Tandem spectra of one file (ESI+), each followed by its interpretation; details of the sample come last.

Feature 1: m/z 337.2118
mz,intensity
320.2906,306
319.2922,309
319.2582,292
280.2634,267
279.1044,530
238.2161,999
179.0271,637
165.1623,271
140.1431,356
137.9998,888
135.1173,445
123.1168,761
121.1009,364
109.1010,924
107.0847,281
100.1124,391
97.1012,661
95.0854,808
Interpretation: Small ions: 140.1431 C9H18N+, 135.1173 C10H15+, 123.1168 C9H15+, 121.1009 C9H13+, 109.1010 C8H13+, 100.1124 C6H14N+, 97.1012 C7H13+, 95.0854 C7H11+. Elutes at 83.0 min.

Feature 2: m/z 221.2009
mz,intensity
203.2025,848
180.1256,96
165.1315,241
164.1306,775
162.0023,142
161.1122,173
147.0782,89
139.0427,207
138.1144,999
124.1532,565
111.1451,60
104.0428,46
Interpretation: [M+H]+ of C14H24N2, probably Antioxidant 22, CCC(C)Nc1ccc(NC(C)CC)cc1. Much of the strong signal is not assigned to this ion. Elutes at 83.1 min.

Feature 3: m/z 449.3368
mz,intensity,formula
414.3718,578,
392.4362,629,
343.2753,569,C22H35N2O+
310.2054,567,
309.1356,518,
251.0854,593,
199.1858,594,
137.1335,623,C10H17+
123.1166,766,C9H15+
109.1015,999,C8H13+
95.0856,737,C7H11+
Interpretation: Ion formula probably C26H45N2O4+. (p = 0.73). Elutes at 83.2 min.

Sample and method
Source: Homo sapiens
MS platform: LTQ Orbitrap Velos
Preparation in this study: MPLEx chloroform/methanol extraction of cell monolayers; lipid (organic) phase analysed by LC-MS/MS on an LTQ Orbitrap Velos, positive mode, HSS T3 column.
Material: primary human airway epithelial cells
Time: 24 h
Treatment: icMERS-CoV infection
Method: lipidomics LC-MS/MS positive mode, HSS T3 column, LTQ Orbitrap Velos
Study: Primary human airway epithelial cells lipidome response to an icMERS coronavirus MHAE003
